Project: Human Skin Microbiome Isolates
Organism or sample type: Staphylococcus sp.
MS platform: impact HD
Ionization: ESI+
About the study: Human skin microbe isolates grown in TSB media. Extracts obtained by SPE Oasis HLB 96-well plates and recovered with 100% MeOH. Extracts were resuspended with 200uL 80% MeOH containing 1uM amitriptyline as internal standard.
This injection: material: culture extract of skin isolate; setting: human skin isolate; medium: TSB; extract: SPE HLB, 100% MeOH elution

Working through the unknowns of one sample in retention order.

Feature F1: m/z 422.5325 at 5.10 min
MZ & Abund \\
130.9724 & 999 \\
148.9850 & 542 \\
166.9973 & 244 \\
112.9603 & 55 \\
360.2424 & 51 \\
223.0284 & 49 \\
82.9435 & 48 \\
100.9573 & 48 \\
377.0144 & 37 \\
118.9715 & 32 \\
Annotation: Reads as inorganic or metal-containing ion. (p = 0.80)

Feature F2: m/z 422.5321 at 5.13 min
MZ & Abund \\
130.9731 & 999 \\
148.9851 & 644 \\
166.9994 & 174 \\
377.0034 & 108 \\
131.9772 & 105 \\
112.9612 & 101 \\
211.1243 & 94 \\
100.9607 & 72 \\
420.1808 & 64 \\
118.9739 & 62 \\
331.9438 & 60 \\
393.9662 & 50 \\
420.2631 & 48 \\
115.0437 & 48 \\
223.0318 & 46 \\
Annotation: Reads as inorganic or metal-containing ion. (p = 0.80)

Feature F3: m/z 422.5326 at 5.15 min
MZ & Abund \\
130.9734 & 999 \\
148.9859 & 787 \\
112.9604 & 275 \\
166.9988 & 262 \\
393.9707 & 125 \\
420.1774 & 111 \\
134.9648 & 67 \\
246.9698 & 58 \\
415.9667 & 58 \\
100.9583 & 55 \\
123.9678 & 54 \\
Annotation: Reads as inorganic or metal-containing ion. (p = 0.80)

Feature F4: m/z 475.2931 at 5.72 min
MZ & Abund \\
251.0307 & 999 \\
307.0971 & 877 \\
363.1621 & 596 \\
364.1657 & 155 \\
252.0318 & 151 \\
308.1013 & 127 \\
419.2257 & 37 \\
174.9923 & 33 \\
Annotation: Tentative composition C26H35N8O+. This ion alone may not settle the call. Some main peaks are unassigned, so the spectrum may be mixed.

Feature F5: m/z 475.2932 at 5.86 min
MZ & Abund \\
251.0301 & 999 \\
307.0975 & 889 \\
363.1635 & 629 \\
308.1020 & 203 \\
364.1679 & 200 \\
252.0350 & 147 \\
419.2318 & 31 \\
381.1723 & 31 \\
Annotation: Tentative composition C26H35N8O+. This ion alone may not settle the call. Some main peaks are unassigned, so the spectrum may be mixed.

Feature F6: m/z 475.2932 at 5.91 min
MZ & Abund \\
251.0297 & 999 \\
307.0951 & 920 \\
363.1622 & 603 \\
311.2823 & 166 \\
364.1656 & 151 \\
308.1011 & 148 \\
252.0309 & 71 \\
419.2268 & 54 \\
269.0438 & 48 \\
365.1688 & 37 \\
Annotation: Tentative composition C26H35N8O+. This ion alone may not settle the call. Some main peaks are unassigned, so the spectrum may be mixed.

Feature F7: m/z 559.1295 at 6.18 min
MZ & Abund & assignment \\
559.1288 & 999 & C26H25ClN6NaO3S+ (precursor) \\
357.0572 & 62 &  \\
223.0440 & 40 &  \\
225.0274 & 35 & C10H6N2NaO3+ \\
301.0459 & 28 &  \\
355.0609 & 27 &  \\
227.0196 & 22 &  \\
286.9981 & 19 &  \\
356.0605 & 18 &  \\
224.0441 & 18 &  \\
283.0332 & 16 &  \\
287.0652 & 16 &  \\
285.9955 & 16 &  \\
268.9758 & 14 &  \\
300.0451 & 13 &  \\
Annotation: Tentative composition C26H25ClN6NaO3S+. A better scan would help confirm this. (p = 0.69).
Chance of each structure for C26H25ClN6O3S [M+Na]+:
- N#CCCN(C1CCCC1)S(=O)(=O)c1ccc(Nc2ncc3c(n2)-c2ccc(Cl)cc2NC(=O)C3)cc1 (0.08)
- [C-]#[N+]CCN(C1CCCC1)S(=O)(=O)c1ccc(Nc2ncc3c(n2)-c2ccc(Cl)cc2NC(=O)C3)cc1 (0.03)
- something else (0.89)

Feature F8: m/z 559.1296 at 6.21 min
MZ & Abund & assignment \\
559.1297 & 999 & C26H25ClN6NaO3S+ (precursor) \\
357.0561 & 61 &  \\
223.0443 & 52 &  \\
301.0469 & 47 &  \\
299.0487 & 39 &  \\
225.0257 & 36 &  \\
286.9924 & 35 &  \\
355.0587 & 26 &  \\
358.0567 & 25 &  \\
224.0457 & 23 &  \\
285.9998 & 22 &  \\
227.0211 & 19 &  \\
226.0251 & 19 &  \\
356.0618 & 17 & C18H15ClN3OS+ \\
300.0488 & 17 &  \\
281.0355 & 15 &  \\
284.9967 & 12 &  \\
283.0389 & 10 &  \\
73.0087 & 10 &  \\
287.9914 & 9 &  \\
346.9653 & 8 &  \\
91.0258 & 8 & C3H4N2Na+ \\
Annotation: Tentative composition C26H25ClN6NaO3S+. A better scan would help confirm this. (p = 0.69).
Chance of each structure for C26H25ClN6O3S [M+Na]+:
- N#CCCN(C1CCCC1)S(=O)(=O)c1ccc(Nc2ncc3c(n2)-c2ccc(Cl)cc2NC(=O)C3)cc1 (0.08)
- [C-]#[N+]CCN(C1CCCC1)S(=O)(=O)c1ccc(Nc2ncc3c(n2)-c2ccc(Cl)cc2NC(=O)C3)cc1 (0.03)
- something else (0.89)

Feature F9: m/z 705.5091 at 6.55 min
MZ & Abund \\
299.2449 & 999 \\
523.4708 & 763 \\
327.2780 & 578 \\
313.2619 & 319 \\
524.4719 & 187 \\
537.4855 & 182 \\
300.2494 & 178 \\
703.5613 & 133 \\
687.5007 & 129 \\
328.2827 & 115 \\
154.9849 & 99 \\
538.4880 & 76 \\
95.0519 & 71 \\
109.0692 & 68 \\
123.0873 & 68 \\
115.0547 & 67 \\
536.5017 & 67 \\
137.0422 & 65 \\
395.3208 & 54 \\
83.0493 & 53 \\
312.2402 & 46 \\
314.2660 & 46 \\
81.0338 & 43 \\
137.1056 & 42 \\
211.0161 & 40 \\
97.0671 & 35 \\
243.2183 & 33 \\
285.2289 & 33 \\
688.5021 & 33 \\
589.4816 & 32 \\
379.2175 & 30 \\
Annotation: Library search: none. No formula scored well. Fragments with one fitting formula: 115.0547 C9H7+, 83.0493 C5H7O+.

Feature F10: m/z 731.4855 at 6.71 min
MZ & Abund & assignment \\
194.9814 & 999 &  \\
551.4993 & 460 & C33H68NaO4+ \\
731.4843 & 385 & C37H73NaO10P+ (precursor) \\
419.2091 & 272 &  \\
433.2286 & 260 &  \\
207.9770 & 250 & C5H5O7P+• \\
537.4855 & 166 & C32H66NaO4+ \\
313.2625 & 111 &  \\
299.2426 & 98 &  \\
434.2334 & 74 &  \\
538.4921 & 72 &  \\
415.2115 & 70 &  \\
184.0512 & 68 &  \\
137.1040 & 67 &  \\
523.4701 & 64 & C31H64NaO4+ \\
176.9680 & 64 &  \\
401.2000 & 61 &  \\
559.4720 & 54 & C36H63O4+ \\
196.9852 & 51 &  \\
420.2101 & 43 &  \\
550.5135 & 42 &  \\
195.9865 & 40 &  \\
300.2500 & 38 &  \\
713.4637 & 38 &  \\
Annotation: Tentative composition C37H73NaO10P+.

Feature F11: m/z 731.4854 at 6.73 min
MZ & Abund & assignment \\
194.9813 & 999 &  \\
731.4867 & 438 &  \\
551.5020 & 366 &  \\
433.2259 & 308 &  \\
419.2107 & 226 &  \\
537.4862 & 203 &  \\
207.9773 & 198 & C5H5O7P+• \\
401.1982 & 100 &  \\
313.2610 & 94 &  \\
299.2450 & 93 &  \\
538.4901 & 92 &  \\
434.2307 & 81 &  \\
550.5212 & 65 &  \\
176.9692 & 55 &  \\
552.5041 & 51 &  \\
81.0339 & 46 & C5H5O+ \\
184.0491 & 46 &  \\
195.9842 & 46 &  \\
420.2119 & 45 &  \\
312.2443 & 44 &  \\
95.0504 & 42 &  \\
523.4732 & 36 &  \\
120.9368 & 35 &  \\
111.0860 & 34 &  \\
713.4743 & 33 &  \\
559.4790 & 33 &  \\
728.5010 & 32 &  \\
447.2387 & 32 &  \\
Annotation: Tentative composition C37H73NaO10P+.

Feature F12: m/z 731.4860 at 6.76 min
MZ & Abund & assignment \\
194.9818 & 999 &  \\
731.4857 & 426 & C37H73NaO10P+ (precursor) \\
551.5022 & 375 &  \\
433.2268 & 289 &  \\
419.2101 & 225 &  \\
537.4852 & 158 & C32H66NaO4+ \\
299.2440 & 128 &  \\
207.9775 & 127 & C5H5O7P+• \\
313.2604 & 95 &  \\
538.4836 & 71 &  \\
415.2164 & 54 &  \\
539.4961 & 52 &  \\
552.5023 & 45 &  \\
420.2151 & 43 &  \\
401.1956 & 41 &  \\
434.2270 & 39 &  \\
300.2483 & 33 &  \\
109.0696 & 33 &  \\
560.4739 & 31 &  \\
559.4665 & 31 &  \\
550.5175 & 31 &  \\
475.2414 & 30 &  \\
Annotation: Tentative composition C37H73NaO10P+.

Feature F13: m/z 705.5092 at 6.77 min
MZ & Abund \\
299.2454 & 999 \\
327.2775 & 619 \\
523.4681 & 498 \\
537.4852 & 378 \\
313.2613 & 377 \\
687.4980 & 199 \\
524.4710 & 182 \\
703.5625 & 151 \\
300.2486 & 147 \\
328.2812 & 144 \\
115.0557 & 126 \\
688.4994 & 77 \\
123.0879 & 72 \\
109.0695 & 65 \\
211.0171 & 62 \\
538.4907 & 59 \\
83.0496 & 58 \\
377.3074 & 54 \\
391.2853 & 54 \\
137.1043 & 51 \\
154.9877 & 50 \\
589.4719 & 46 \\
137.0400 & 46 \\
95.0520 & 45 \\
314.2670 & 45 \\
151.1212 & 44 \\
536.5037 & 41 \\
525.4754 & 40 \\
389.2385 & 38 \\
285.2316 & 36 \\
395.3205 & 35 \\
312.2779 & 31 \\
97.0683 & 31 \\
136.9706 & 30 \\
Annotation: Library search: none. No formula scored well. Mass differences fit H2O to 687.4980. Fragments with one fitting formula: 83.0496 C5H7O+.

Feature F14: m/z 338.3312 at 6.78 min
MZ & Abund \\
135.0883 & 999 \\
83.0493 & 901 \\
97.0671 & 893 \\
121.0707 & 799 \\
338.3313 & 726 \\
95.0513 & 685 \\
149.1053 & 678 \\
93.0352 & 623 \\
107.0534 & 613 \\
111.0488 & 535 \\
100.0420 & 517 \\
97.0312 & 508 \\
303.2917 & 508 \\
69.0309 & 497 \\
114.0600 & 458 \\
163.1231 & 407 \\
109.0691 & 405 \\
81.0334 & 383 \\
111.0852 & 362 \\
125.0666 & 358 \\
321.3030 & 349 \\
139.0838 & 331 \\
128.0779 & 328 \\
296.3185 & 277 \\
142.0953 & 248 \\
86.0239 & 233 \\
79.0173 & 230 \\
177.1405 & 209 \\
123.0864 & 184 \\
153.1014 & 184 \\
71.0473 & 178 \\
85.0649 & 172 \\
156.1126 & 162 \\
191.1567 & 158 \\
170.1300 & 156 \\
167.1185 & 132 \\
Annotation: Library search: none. No formula scored well. Mass differences fit NH3 to 321.3030. Fragments with one fitting formula: 86.0239 C3H4NO2+, 85.0649 C5H9O+, 83.0493 C5H7O+, 81.0334 C5H5O+.

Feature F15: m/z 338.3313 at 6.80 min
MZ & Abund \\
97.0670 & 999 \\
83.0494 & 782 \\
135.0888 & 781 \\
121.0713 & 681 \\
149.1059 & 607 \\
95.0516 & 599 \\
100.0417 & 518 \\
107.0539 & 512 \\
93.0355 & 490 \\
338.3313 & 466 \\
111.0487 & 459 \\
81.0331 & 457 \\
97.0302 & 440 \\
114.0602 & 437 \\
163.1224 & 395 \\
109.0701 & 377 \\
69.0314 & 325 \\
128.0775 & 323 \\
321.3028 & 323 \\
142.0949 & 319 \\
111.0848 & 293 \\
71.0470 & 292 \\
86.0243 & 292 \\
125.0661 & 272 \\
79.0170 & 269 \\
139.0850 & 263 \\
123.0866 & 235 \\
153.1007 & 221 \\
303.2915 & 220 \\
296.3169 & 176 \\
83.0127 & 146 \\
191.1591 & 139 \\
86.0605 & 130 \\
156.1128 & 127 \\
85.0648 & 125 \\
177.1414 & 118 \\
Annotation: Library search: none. No formula scored well. Fragments with one fitting formula: 86.0605 C4H8NO+, 85.0648 C5H9O+, 83.0494 C5H7O+, 83.0127 C4H3O2+, 81.0331 C5H5O+.

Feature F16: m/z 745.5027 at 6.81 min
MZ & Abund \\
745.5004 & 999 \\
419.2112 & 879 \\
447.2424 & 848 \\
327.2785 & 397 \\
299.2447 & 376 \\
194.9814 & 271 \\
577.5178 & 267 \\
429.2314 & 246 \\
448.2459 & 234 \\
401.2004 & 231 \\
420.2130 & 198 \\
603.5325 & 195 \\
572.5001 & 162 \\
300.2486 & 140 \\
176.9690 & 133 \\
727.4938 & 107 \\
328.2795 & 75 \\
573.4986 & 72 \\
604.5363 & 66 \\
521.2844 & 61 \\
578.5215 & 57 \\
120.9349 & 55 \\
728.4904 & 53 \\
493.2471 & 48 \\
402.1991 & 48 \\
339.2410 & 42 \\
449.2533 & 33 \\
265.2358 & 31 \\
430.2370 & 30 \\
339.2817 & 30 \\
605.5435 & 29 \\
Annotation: Tentative composition C38H75NaO10P+. This ion alone may not settle the call.
